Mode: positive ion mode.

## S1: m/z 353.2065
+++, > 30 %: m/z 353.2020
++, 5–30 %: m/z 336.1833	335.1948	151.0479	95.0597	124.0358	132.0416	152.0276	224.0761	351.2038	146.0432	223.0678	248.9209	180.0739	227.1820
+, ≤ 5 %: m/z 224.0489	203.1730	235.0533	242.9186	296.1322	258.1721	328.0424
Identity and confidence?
Tentative composition C16H30N2NaO5+. This ion alone may not settle the call. Elutes at 2.6 min.

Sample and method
Species: Mus musculus
Mass spectrometer: maXis
Health: autism spectrum disorder model
Study: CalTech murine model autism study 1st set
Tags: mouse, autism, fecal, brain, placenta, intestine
